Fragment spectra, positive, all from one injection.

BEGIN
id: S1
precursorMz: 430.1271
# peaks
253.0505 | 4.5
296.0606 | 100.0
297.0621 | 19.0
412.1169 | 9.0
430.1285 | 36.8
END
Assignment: Ranked ion formulas (unconfirmed): C20H20N3O8+ (84% of fragment height). Retention 169 s.

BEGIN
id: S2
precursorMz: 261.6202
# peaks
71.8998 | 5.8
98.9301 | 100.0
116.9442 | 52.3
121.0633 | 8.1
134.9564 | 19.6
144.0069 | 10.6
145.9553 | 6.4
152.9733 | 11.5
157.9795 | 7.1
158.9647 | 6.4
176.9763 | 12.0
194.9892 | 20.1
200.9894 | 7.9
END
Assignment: Reads as inorganic or metal-containing ion. Retention 235 s.

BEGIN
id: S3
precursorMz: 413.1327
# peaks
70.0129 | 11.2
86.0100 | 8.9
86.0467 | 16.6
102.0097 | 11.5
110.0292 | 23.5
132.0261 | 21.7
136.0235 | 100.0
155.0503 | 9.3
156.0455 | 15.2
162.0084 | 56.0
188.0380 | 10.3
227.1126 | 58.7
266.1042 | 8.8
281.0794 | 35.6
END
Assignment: Ranked ion formulas (unconfirmed): C19H22N2NaO7+ (85% of fragment height). Retention 139 s.

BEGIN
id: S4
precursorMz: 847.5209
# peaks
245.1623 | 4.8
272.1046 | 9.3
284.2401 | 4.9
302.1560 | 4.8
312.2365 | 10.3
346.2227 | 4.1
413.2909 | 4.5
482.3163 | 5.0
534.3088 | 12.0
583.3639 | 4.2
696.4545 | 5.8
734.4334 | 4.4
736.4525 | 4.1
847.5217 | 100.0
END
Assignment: Unassigned. Retention 298 s.

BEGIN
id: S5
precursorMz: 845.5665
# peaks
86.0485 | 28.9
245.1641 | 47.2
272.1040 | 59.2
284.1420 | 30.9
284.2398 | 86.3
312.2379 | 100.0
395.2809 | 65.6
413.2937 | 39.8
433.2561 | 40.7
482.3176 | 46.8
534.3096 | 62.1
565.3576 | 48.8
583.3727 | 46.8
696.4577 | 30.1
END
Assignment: No annotation. Retention 300 s.

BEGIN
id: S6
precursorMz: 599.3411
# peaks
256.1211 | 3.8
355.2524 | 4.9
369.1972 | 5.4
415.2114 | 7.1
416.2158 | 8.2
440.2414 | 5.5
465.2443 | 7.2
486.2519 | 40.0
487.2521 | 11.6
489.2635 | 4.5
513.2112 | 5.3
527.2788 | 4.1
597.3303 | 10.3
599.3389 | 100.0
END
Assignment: No confident match or formula. Retention 252 s.

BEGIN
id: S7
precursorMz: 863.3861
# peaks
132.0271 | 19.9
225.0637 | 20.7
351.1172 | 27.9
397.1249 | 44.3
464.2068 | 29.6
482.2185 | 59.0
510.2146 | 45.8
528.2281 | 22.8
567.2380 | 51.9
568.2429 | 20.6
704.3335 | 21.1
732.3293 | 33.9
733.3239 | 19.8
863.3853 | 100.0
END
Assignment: No annotation. Retention 171 s.

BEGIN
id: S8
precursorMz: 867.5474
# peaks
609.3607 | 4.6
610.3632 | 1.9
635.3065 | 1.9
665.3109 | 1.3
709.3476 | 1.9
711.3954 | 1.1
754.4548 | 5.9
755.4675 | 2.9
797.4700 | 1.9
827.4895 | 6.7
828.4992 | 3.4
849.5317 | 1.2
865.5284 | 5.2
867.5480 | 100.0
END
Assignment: Precursor loses H2O to 849.5317. Retention 300 s.

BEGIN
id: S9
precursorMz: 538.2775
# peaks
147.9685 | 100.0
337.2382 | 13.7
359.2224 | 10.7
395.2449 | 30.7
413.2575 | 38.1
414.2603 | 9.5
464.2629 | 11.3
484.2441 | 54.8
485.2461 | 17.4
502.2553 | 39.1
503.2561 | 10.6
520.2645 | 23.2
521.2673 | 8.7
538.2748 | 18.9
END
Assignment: Precursor loses H2O to 520.2645, 2 H2O to 502.2553, 3 H2O to 484.2441. Retention 217 s.

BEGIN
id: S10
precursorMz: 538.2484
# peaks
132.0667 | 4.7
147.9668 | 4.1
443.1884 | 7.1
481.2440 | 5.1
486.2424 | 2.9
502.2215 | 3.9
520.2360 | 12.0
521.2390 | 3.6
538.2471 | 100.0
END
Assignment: Precursor loses H2O to 520.2360. Ranked ion formulas (unconfirmed): C25H41NNaO8S+ (100% of fragment height). Retention 237 s.

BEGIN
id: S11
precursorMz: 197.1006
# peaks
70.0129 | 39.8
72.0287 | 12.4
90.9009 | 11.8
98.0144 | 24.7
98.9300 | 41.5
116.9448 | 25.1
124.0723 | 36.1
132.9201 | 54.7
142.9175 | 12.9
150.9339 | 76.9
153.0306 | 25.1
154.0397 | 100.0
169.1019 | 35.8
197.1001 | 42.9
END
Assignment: Not annotated. Retention 115 s.

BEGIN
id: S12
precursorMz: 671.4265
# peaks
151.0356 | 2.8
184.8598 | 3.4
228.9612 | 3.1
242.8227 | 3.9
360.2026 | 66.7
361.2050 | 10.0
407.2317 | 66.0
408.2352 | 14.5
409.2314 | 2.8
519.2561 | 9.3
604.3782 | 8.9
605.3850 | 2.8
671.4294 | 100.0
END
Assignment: Ranked ion formulas (unconfirmed): C36H60N2NaO8+ (74% of fragment height). Retention 374 s.

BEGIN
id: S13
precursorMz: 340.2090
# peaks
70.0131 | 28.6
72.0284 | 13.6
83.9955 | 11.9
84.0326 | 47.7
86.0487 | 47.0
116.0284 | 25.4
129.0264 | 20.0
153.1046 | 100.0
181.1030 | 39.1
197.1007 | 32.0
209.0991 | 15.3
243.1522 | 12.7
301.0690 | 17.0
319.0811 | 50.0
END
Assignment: No confident match or formula. Retention 170 s.

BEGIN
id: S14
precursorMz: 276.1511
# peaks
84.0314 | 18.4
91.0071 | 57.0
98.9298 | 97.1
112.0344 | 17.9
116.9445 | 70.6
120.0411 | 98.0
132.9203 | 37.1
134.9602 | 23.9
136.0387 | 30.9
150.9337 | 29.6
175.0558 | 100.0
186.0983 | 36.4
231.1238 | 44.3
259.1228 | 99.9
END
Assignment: Precursor loses NH3 to 259.1228. Retention 51 s.

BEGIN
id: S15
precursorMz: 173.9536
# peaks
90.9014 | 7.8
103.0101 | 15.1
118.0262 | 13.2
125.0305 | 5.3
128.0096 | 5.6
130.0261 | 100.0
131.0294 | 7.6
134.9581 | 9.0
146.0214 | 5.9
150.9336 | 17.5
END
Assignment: Reads as inorganic or metal-containing ion. A better scan would help confirm this. Retention 164 s.

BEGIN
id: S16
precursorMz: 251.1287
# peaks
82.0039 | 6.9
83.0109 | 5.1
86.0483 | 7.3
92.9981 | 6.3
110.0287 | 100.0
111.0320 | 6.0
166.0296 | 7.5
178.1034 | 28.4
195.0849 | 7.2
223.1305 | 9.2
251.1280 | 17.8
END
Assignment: Ion formula probably C14H19O4+. The call may need more than this one scan. Much of the strong signal is not assigned to this ion. Retention 27 s.

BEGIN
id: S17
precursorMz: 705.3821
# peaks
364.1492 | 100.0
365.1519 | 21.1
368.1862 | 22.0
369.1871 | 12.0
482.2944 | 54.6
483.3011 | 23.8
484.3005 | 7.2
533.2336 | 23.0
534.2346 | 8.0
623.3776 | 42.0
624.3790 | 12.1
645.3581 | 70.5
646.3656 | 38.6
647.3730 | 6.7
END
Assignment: Precursor loses C2H4O2 to 645.3581. Ranked ion formulas (unconfirmed): C33H57N2O14+ (93% of fragment height). Retention 314 s.

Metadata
Source: Photobacterium galatheae
Acquired on: impact HD
Preparation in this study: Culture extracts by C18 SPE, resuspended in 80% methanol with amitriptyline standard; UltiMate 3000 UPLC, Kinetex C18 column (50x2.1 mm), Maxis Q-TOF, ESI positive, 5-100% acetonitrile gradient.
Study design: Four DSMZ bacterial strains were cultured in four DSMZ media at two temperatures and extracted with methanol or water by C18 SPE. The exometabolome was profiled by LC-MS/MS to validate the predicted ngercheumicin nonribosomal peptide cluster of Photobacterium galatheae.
Setting: growth temperature 28 C
Medium: DSMZ medium 830
Strain: DSM 100496
Extract: methanol
Project: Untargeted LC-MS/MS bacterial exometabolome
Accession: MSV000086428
